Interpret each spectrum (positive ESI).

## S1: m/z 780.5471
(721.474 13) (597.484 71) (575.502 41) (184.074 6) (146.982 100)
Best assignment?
C42H80NNaO8P+; most likely C42H80NO8P as [M+Na]+. No structure assigned. Likely class: Glycerophospholipids. (p = 0.83). Eluted at 1148 s.
Peaks:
  146.982: C2H5NaO4P+
  575.502: C37H67O4+
  721.474: C39H71NaO8P+

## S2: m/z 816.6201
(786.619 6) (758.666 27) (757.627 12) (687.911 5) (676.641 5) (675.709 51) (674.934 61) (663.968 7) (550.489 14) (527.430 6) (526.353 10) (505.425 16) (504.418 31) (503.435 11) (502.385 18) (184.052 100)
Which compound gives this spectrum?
Ion formula probably C44H87N3O8P+. Another ion of the same compound would help confirm this. Eluted at 1158 s.

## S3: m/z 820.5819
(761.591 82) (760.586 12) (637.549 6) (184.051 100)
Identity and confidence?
Ion formula probably C47H83NO8P+. (p = 0.72). Eluted at 1162 s.

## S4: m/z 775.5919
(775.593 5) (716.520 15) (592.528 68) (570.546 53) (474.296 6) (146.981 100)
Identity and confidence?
Ion formula probably C42H84N2O8P+. This scan alone may not settle the call. (p = 0.70). Eluted at 1168 s.
Peaks:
  474.296: C24H45NO6P+
  592.528: C37H70NO4+
  716.520: C39H75NO8P+
  775.593: C42H84N2O8P+ (precursor)

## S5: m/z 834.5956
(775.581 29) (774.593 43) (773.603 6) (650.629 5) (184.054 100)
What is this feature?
Ion formula probably C48H85NO8P+. This scan alone may not settle the call. Eluted at 1179 s.

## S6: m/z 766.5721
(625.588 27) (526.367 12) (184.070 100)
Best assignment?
The ion is C44H81NO7P+. Eluted at 1181 s.

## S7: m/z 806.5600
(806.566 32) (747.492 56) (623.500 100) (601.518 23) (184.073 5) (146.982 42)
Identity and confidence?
Probably PC 36:3, C44H82NO8P, as [M+Na]+. (p = 0.84). Eluted at 1183 s.
Peaks:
  146.982: C2H5NaO4P+
  601.518: C39H69O4+
  747.492: C41H73NaO8P+
  806.566: C44H82NNaO8P+ (precursor)

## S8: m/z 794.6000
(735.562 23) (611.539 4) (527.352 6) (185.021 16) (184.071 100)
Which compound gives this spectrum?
Ion formula probably C46H85NO7P+. Another ion of the same compound would help confirm this. Eluted at 1192 s.

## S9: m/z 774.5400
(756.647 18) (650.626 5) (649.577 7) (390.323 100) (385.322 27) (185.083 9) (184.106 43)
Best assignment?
Ion formula probably C45H77NO7P+. This scan alone may not settle the call. (p = 0.79). Eluted at 1196 s.

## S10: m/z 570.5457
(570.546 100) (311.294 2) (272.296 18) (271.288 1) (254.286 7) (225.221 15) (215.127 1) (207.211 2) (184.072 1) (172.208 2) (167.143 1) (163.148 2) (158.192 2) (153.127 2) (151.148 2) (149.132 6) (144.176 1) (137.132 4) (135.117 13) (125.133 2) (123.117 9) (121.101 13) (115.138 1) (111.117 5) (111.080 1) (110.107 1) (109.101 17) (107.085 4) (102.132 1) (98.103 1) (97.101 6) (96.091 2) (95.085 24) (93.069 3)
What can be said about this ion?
Ion formula probably C35H72NO4+. This scan alone may not settle the call. (p = 0.66). Eluted at 1197 s.
Peaks:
  93.069: C7H9+
  95.085: C7H11+
  97.101: C7H13+
  107.085: C8H11+
  109.101: C8H13+
  111.080: C7H11O+
  111.117: C8H15+
  121.101: C9H13+
  123.117: C9H15+
  125.133: C9H17+
  135.117: C10H15+
  137.132: C10H17+
  149.132: C11H17+
  151.148: C11H19+
  153.127: C10H17O+
  163.148: C12H19+
  167.143: C11H19O+
  207.211: C15H27+
  215.127: C11H19O4+
  225.221: C15H29O+
  311.294: C20H39O2+
  570.546: C35H72NO4+ (precursor)

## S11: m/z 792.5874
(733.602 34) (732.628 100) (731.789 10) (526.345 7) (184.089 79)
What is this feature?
Ion formula probably C46H83NO7P+. Eluted at 1199 s.

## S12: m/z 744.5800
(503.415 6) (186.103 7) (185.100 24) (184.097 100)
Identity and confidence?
Tentatively the lipid PC O-34:3 (C42H80NO7P, [M+H]+). The selected precursor is its M+2 isotope peak. (p = 0.52). Eluted at 1201 s.

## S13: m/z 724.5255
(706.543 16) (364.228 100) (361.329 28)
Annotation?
Ion formula probably C41H75NO7P+. This scan alone may not settle the call. Eluted at 1214 s.

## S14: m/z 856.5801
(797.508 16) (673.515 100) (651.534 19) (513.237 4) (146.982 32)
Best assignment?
Tentatively the lipid PC 40:6 (C48H84NO8P, [M+Na]+). (p = 0.61). Eluted at 1217 s.
Peaks:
  146.982: C2H5NaO4P+
  513.237: C27H39NaO6P+
  651.534: C43H71O4+
  797.508: C45H75NaO8P+

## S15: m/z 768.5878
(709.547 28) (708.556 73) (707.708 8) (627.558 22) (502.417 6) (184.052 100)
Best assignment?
Ion formula probably C44H83NO7P+. This scan alone may not settle the call. (p = 0.78). Eluted at 1219 s.
Peaks:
  627.558: C41H73NO3+•

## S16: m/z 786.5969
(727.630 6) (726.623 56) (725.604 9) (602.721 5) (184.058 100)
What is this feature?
Ion formula probably C44H85NO8P+. This scan alone may not settle the call. Eluted at 1230 s.

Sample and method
Mass spectrometer: LTQ Velos ETD
Preparation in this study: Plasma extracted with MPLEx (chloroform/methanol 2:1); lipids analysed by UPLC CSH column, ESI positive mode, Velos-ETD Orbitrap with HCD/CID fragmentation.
Method: LC-MS/MS lipidomics, positive mode
Run type: pooled QC
Study: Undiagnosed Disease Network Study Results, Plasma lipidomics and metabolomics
